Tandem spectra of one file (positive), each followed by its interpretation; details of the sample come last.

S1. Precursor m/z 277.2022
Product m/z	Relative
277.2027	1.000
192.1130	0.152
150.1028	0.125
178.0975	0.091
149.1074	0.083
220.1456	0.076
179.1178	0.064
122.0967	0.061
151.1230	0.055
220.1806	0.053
By mass alone: 150.1028 C8H12N3+. No formula scored well. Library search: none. The spectrum may be mixed. RT 15.7 min. Collision energy 40.

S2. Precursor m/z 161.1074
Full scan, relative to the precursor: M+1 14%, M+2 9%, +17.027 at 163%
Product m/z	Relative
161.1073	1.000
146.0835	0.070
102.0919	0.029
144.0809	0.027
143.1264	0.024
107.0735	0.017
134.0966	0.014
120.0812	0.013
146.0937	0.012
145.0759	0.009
Precursor loses NH3 to 144.0809. Tentative composition C10H13N2+. The call may need more than this one scan. RT 15.7 min. Collision energy 40.

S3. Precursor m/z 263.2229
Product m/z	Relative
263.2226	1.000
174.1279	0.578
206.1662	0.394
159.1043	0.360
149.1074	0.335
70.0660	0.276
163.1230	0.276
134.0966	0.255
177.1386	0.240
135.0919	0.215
By mass alone: 70.0660 C4H8N+. No formula scored well. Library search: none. The spectrum may be mixed. RT 15.7 min. Collision energy 40.

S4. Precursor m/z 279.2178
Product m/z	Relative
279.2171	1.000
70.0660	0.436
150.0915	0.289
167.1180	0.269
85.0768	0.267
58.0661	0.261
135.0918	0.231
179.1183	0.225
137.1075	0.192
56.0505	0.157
By mass alone: 137.1075 C8H13N2+, 85.0768 C4H9N2+, 70.0660 C4H8N+, 58.0661 C3H8N+, 56.0505 C3H6N+. No formula scored well. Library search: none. The spectrum may be mixed. RT 15.7 min. Collision energy 40.

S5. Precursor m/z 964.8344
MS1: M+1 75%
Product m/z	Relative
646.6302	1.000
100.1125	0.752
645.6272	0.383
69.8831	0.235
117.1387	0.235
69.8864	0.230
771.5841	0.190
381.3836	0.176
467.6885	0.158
Tentative composition C62H110NO6+. This scan alone may not settle the call. RT 15.7 min. Collision energy 40.

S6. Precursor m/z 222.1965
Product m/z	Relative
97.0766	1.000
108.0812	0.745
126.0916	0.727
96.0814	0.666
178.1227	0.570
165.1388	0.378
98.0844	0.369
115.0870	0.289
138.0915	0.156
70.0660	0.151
Tentative composition C13H24N3+. The call may need more than this one scan. The spectrum may be mixed. RT 15.7 min. Collision energy 40.

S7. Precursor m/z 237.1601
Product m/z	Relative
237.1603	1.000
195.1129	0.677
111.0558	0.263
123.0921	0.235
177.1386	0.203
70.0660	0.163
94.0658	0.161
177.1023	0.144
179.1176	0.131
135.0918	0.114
Precursor loses C3H6 to 195.1129. Composition C13H21N2O2+; not identified further. Another ion of the same compound would help confirm this. The spectrum may be mixed. RT 15.8 min. Collision energy 40.

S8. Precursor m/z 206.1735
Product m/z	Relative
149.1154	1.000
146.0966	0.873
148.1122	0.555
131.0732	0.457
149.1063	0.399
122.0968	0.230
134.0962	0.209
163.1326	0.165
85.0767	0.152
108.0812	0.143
No formula scored well. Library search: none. The spectrum may be mixed. RT 15.8 min. Collision energy 40.

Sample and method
Organism or sample type: Mus musculus
Acquired on: Thermo Q Exactive Plus Orbitrap
Method: positive ion mode, reversed phase C18
Material: heart
Time: 8 weeks post-surgery
Genotype: Fgf21 floxed control (wild type)
Treatment: sham surgery (control)
Sample: surgery: Sham
Title: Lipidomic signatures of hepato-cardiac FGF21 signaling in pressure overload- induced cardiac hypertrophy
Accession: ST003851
